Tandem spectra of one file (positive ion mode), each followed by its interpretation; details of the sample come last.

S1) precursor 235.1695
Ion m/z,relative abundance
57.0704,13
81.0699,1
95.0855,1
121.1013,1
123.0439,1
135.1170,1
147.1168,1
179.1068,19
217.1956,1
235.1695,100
Likely 3,5-Ditert-butyl-4-hydroxybenzaldehyde, CC(C)(C)c1cc(C=O)cc(C(C)(C)C)c1O (C15H22O2, [M+H]+). Confidence 0.88. RT = 11.0 min.
Annotated peaks: 57.0704: C4H9+; 81.0699: C6H9+; 95.0855: C7H11+; 123.0439: C7H7O2+; 135.1170: C10H15+; 179.1068: C11H15O2+ (C4H8 lost); 235.1695: precursor
Possible structures for C15H22O2 [M+H]+ (probability): 3,5-Ditert-butyl-4-hydroxybenzaldehyde, CC(C)(C)c1cc(C=O)cc(C(C)(C)C)c1O, p=88%; 3,5-Di-tert-butylsalicylaldehyde, CC(C)(C)c1cc(C=O)c(O)c(C(C)(C)C)c1, p=6%; other, p=6%

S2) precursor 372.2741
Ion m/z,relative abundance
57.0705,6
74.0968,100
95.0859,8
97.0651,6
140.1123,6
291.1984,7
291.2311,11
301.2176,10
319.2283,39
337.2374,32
Best ion formula, uncertain: C20H38NO5+. This scan alone may not settle the call. Confidence 0.63. RT = 10.9 min.
Annotated peaks: 57.0705: C4H9+; 74.0968: C4H12N+; 95.0859: C7H11+; 97.0651: C6H9O+; 301.2176: C20H29O2+ (H9NO3 lost); 337.2374: C20H33O4+ (H2O + NH3 lost)

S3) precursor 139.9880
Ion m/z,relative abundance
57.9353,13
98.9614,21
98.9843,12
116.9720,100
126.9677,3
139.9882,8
Reads as inorganic or metal-containing ion. Confidence 0.80. RT = 10.7 min

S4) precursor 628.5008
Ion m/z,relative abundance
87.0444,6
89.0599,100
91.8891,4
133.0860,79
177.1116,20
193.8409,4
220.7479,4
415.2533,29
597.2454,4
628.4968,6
[M+NH4]+ of C32H66O10; a weak lead is CCCCCCCCCCCCCCOCCOCCOCCOCCOCCOCCOCCOCCOCCO or something close to it. Class: Organooxygen compounds. Confidence 0.66. RT = 11.4 min.
Annotated peaks: 87.0444: C4H7O2+; 89.0599: C4H9O2+; 133.0860: C6H13O3+; 177.1116: C8H17O4+; 415.2533: C18H39O10+; 628.4968: precursor
Possible structures for C32H66O10 [M+NH4]+ (probability): CCCCCCCCCCCCCCOCCOCCOCCOCCOCCOCCOCCOCCOCCO, p=66%; other, p=34%

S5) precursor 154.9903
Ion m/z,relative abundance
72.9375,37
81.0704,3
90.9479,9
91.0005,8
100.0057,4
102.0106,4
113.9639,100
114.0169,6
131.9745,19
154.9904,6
Reads as inorganic or metal-containing ion. Confidence 0.80. RT = 11.3 min

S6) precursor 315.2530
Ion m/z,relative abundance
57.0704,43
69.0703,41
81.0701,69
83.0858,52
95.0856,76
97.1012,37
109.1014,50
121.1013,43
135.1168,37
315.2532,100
[M+H]+ of C18H34O4; a weak lead is Octadecanedioic acid, O=C(O)CCCCCCCCCCCCCCCCC(=O)O or something close to it. Confidence 0.60. RT = 11.2 min.
Annotated peaks: 57.0704: C4H9+; 69.0703: C5H9+; 81.0701: C6H9+; 83.0858: C6H11+; 95.0856: C7H11+; 97.1012: C7H13+; 109.1014: C8H13+; 135.1168: C10H15+; 315.2532: precursor
Possible structures for C18H34O4 [M+H]+ (probability): Octadecanedioic acid, O=C(O)CCCCCCCCCCCCCCCCC(=O)O, p=60%; other, p=40%

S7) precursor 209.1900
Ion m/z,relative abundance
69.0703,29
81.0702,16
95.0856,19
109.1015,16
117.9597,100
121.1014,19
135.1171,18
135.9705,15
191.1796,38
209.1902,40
Ion formula C14H25O+; adduct and structure open. Confidence 1.00. RT = 10.8 min.
Annotated peaks: 69.0703: C5H9+; 81.0702: C6H9+; 95.0856: C7H11+; 109.1015: C8H13+; 135.1171: C10H15+ (C4H10O lost); 191.1796: C14H23+ (H2O lost); 209.1902: precursor

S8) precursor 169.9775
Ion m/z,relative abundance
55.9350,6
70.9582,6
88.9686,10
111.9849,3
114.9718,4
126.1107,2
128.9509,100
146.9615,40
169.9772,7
Reads as inorganic or metal-containing ion. Confidence 0.80. RT = 10.4 min

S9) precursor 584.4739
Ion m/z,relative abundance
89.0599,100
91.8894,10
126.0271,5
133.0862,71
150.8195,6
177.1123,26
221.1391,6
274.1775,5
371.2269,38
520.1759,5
[M+NH4]+ of C30H62O9; a weak lead is CCCCCCCCCCCCCCOCCOCCOCCOCCOCCOCCOCCOCCO or something close to it. Class: Organooxygen compounds. Confidence 0.59. RT = 11.4 min.
Annotated peaks: 89.0599: C4H9O2+; 133.0862: C6H13O3+; 177.1123: C8H17O4+; 221.1391: C10H21O5+
Possible structures for C30H62O9 [M+NH4]+ (probability): CCCCCCCCCCCCCCOCCOCCOCCOCCOCCOCCOCCOCCO, p=59%; other, p=41%

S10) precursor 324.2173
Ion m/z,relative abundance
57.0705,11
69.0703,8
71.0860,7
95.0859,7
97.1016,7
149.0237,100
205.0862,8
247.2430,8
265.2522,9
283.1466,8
Likely Dipentyl phthalate, CCCCCOC(=O)c1ccccc1C(=O)OCCCCC or a close isomer (C18H26O4, [M+NH4]+). Class: Benzene and substituted derivatives. Confidence 0.82. RT = 11.3 min.
Annotated peaks: 57.0705: C4H9+; 69.0703: C5H9+; 71.0860: C5H11+; 95.0859: C7H11+; 97.1016: C7H13+; 149.0237: C8H5O3+
Possible structures for C18H26O4 [M+NH4]+ (probability): 1-O-butyl 2-O-hexyl benzene-1,2-dicarboxylate, CCCCCCOC(=O)c1ccccc1C(=O)OCCCC, p=11%; Dipentyl phthalate, CCCCCOC(=O)c1ccccc1C(=O)OCCCCC, p=3%; other, p=86%

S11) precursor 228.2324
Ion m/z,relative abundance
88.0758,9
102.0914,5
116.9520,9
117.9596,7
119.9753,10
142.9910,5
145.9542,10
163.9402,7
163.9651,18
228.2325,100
Ion formula C14H30NO+; adduct and structure open. RT = 11.4 min

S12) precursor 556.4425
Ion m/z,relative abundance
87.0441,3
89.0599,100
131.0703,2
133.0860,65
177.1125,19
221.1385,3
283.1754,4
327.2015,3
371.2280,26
Likely Octaethylene glycol monododecyl ether, CCCCCCCCCCCCOCCOCCOCCOCCOCCOCCOCCOCCO or a close isomer (C28H58O9, [M+NH4]+). Class: Organooxygen compounds. Confidence 0.74. RT = 11.4 min.
Annotated peaks: 89.0599: C4H9O2+; 133.0860: C6H13O3+; 177.1125: C8H17O4+; 371.2280: C16H35O9+
Possible structures for C28H58O9 [M+NH4]+ (probability): Octaethylene glycol monododecyl ether, CCCCCCCCCCCCOCCOCCOCCOCCOCCOCCOCCOCCO, p=74%; other, p=26%

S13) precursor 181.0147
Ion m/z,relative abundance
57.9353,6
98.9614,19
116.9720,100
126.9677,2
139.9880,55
Reads as inorganic or metal-containing ion. Confidence 0.80. RT = 10.6 min

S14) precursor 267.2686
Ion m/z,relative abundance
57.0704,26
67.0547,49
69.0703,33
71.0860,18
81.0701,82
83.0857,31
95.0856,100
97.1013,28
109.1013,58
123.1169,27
A weak lead: FOH 18:2, C18H34O, [M+H]+. Confidence 0.53. RT = 11.0 min.
Annotated peaks: 57.0704: C4H9+; 67.0547: C5H7+; 69.0703: C5H9+; 71.0860: C5H11+; 81.0701: C6H9+; 83.0857: C6H11+; 95.0856: C7H11+; 97.1013: C7H13+; 109.1013: C8H13+; 123.1169: C9H15+

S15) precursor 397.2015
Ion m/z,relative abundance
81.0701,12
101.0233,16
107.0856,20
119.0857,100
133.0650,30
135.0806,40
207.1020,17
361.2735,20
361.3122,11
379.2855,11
Best ion formula, uncertain: C24H29O5+. Confidence 0.74. RT = 11.3 min.
Annotated peaks: 81.0701: C6H9+; 101.0233: C4H5O3+; 107.0856: C8H11+; 119.0857: C9H11+; 133.0650: C9H9O+; 135.0806: C9H11O+; 207.1020: C12H15O3+

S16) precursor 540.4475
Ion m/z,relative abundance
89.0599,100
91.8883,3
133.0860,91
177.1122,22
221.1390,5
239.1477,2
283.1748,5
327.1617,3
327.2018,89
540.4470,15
[M+NH4]+ of C28H58O8; a weak lead is CCCCCCCCCCCCCCOCCOCCOCCOCCOCCOCCOCCO or something close to it. Class: Organooxygen compounds. Confidence 0.61. RT = 11.4 min.
Annotated peaks: 283.1748: C12H27O7+; 327.2018: C14H31O8+; 540.4470: precursor
Possible structures for C28H58O8 [M+NH4]+ (probability): CCCCCCCCCCCCCCOCCOCCOCCOCCOCCOCCOCCO, p=61%; other, p=39%

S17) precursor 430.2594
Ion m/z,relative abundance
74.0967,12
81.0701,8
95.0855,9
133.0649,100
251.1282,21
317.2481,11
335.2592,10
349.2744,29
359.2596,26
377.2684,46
By mass alone: 95.0855 C7H11+, 81.0701 C6H9+, 74.0967 C4H12N+. RT = 11.1 min

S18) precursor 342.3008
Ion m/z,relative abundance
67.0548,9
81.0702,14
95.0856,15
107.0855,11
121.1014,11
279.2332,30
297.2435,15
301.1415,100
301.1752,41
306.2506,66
Best ion formula, uncertain: C20H40NO3+. Much of the strong signal is not assigned to this ion. RT = 11.3 min

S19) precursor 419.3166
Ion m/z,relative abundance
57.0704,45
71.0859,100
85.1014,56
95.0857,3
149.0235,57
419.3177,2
Tentative formulas, best first: C26H43O4+ 0.83. Under C26H43O4+: main product ions: 149.0235 C8H5O3+, 85.1014 C6H13+, 71.0859 C5H11+, 57.0704 C4H9+. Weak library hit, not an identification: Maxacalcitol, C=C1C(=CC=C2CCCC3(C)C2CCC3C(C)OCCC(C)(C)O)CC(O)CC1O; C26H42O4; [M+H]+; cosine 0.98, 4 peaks. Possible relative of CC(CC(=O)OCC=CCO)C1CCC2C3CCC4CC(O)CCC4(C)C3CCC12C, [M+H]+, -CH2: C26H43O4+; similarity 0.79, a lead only. RT = 11.3 min

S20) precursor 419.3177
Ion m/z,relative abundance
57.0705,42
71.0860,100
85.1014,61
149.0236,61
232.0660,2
By mass alone: 85.1014 C6H13+, 71.0860 C5H11+, 57.0705 C4H9+. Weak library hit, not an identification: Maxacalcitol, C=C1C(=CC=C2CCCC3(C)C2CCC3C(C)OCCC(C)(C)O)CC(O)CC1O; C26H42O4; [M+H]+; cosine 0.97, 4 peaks. RT = 10.9 min

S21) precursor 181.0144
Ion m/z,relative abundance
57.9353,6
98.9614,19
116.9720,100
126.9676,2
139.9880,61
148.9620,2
Reads as inorganic or metal-containing ion. Confidence 0.80. RT = 11.0 min

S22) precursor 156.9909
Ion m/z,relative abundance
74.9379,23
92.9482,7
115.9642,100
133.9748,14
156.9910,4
Reads as inorganic or metal-containing ion. Confidence 0.80. RT = 10.6 min

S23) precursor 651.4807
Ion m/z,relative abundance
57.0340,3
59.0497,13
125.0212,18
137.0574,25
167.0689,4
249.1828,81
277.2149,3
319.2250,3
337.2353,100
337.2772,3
Best ion formula, uncertain: C36H68NaO8+. This scan alone may not settle the call. Confidence 0.72. RT = 11.3 min.
Annotated peaks: 59.0497: C3H7O+; 125.0212: C4H6NaO3+; 137.0574: C6H10NaO2+; 167.0689: C7H12NaO3+; 249.1828: C14H26NaO2+; 337.2353: C18H34NaO4+

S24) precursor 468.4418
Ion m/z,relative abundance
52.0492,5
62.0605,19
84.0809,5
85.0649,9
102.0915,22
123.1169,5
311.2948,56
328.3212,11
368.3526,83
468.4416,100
Likely CCCCCCCCCCCCCCCCCC(=O)OCCN1C(C)(C)CC(O)CC1(C)C or a close isomer (C29H57NO3, [M+H]+). Class: Fatty Acyls. Confidence 0.72. RT = 10.9 min.
Annotated peaks: 62.0605: C2H8NO+; 84.0809: C5H10N+; 85.0649: C5H9O+; 102.0915: C5H12NO+; 123.1169: C9H15+; 311.2948: C20H39O2+; 328.3212: C20H42NO2+; 368.3526: C23H46NO2+; 468.4416: precursor
Possible structures for C29H57NO3 [M+H]+ (probability): CCCCCCCCCCCCCCCCCC(=O)OCCN1C(C)(C)CC(O)CC1(C)C, p=72%; other, p=28%

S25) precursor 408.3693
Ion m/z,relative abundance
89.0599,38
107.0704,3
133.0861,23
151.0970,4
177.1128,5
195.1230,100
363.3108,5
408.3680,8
Likely formula C22H46O5 ([M+NH4]+, ion C22H50NO5+). Class: Organooxygen compounds. Confidence 0.84. RT = 11.5 min.
Annotated peaks: 151.0970: C6H15O4+; 195.1230: C8H19O5+; 363.3108: C20H43O5+ (C2H7N lost); 408.3680: precursor
Possible structures for C22H46O5 [M+NH4]+ (probability): 2-[2-[2-(2-tetradecoxyethoxy)ethoxy]ethoxy]ethanol, CCCCCCCCCCCCCCOCCOCCOCCOCCO, p=30%; CCCCCCCCCCCCC(C)OCCOCCOCCOCCO (in silico), p=3%; other, p=67%

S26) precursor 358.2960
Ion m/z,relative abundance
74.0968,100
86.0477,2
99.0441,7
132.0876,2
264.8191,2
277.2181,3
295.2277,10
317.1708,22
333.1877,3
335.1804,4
Best ion formula, uncertain: C20H40NO4+. This scan alone may not settle the call. Confidence 0.83. RT = 10.5 min.
Annotated peaks: 74.0968: C4H12N+; 99.0441: C5H7O2+; 295.2277: C18H31O3+ (C2H9NO lost)

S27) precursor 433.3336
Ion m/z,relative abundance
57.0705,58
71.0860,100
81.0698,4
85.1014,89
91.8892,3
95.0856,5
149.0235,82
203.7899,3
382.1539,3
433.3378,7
Likely formula C27H44O4 ([M+H]+, ion C27H45O4+). Class: Benzene and substituted derivatives. Confidence 0.92. RT = 11.4 min.
Annotated peaks: 57.0705: C4H9+; 71.0860: C5H11+; 85.1014: C6H13+; 95.0856: C7H11+; 149.0235: C8H5O3+
Possible structures for C27H44O4 [M+H]+ (probability): CC(C)CCCCCCCOC(=O)c1ccccc1C(=O)OCCCCCCC(C)C, p=14%; 2-O-decyl 1-O-nonyl benzene-1,2-dicarboxylate, CCCCCCCCCCOC(=O)c1ccccc1C(=O)OCCCCCCCCC, p=9%; other, p=77%

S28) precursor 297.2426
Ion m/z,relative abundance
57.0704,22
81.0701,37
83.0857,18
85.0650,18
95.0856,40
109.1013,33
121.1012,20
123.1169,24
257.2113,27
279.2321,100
A weak lead: FA 18:2;O, C18H32O3, [M+H]+. Confidence 0.54. RT = 11.2 min.
Annotated peaks: 57.0704: C4H9+; 81.0701: C6H9+; 83.0857: C6H11+; 85.0650: C5H9O+; 95.0856: C7H11+; 109.1013: C8H13+; 123.1169: C9H15+; 257.2113: C15H29O3+ (C3H4 lost); 279.2321: C18H31O2+ (H2O lost)

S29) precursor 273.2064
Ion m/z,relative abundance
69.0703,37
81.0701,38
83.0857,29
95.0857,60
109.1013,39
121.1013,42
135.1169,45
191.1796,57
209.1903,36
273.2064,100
[M+H]+ of C15H28O4; a weak lead is Pentadecanedioic acid, O=C(O)CCCCCCCCCCCCCC(=O)O or something close to it. Class: Fatty Acyls. Confidence 0.52. RT = 10.5 min.
Annotated peaks: 69.0703: C5H9+; 81.0701: C6H9+; 83.0857: C6H11+; 95.0857: C7H11+; 109.1013: C8H13+; 135.1169: C10H15+; 191.1796: C14H23+ (CH6O4 lost); 209.1903: C14H25O+ (CH2O2 + H2O lost); 273.2064: precursor
Possible structures for C15H28O4 [M+H]+ (probability): Pentadecanedioic acid, O=C(O)CCCCCCCCCCCCCC(=O)O, p=44%; other, p=56%

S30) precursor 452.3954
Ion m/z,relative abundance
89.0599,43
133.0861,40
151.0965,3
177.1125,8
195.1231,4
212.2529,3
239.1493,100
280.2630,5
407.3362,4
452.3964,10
Likely CCCCCCCCCCCCCCOCCOCCOCCOCCOCCO or a close isomer (C24H50O6, [M+NH4]+). Class: Organooxygen compounds. Confidence 0.74. RT = 11.5 min.
Annotated peaks: 239.1493: C10H23O6+; 452.3964: precursor
Possible structures for C24H50O6 [M+NH4]+ (probability): CCCCCCCCCCCCCCOCCOCCOCCOCCOCCO, p=74%; other, p=26%

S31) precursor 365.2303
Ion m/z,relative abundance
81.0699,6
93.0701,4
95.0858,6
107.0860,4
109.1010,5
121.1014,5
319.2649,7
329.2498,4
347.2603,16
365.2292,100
Best ion formula, uncertain: C19H34NaO5+. Another ion of the same compound would help confirm this. Confidence 0.90. RT = 10.9 min.
Annotated peaks: 81.0699: C6H9+; 93.0701: C7H9+; 95.0858: C7H11+; 107.0860: C8H11+; 109.1010: C8H13+; 365.2292: precursor

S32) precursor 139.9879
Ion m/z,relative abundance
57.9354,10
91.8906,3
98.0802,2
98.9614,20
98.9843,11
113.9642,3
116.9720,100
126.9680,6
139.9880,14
Reads as inorganic or metal-containing ion. Confidence 0.80. RT = 11.2 min

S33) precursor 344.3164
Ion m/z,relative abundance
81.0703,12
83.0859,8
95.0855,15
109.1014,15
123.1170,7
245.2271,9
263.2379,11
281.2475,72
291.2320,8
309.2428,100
Best ion formula, uncertain: C20H42NO3+. Confidence 0.78. RT = 11.1 min.
Annotated peaks: 81.0703: C6H9+; 83.0859: C6H11+; 95.0855: C7H11+; 109.1014: C8H13+; 123.1170: C9H15+; 245.2271: C18H29+ (C2H13NO3 lost); 263.2379: C18H31O+ (C2H11NO2 lost); 281.2475: C18H33O2+ (C2H9NO lost)

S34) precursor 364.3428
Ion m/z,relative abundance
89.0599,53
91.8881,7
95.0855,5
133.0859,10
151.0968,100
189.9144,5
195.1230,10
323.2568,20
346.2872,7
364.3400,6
Likely formula C20H42O4 ([M+NH4]+, ion C20H46NO4+). Class: Organooxygen compounds. This scan alone may not settle the call. Confidence 0.86. RT = 11.5 min.
Annotated peaks: 95.0855: C7H11+; 151.0968: C6H15O4+; 364.3400: precursor
Possible structures for C20H42O4 [M+NH4]+ (probability): 2-[2-(2-tetradecoxyethoxy)ethoxy]ethanol, CCCCCCCCCCCCCCOCCOCCOCCO, p=42%; other, p=58%

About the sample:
MS platform: Q Exactive
Study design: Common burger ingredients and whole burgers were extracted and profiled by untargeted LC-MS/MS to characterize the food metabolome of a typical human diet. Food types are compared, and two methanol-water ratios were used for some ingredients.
Run type: blank
Method: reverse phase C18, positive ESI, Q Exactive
Study: Burger ingredients common human diet
Keywords: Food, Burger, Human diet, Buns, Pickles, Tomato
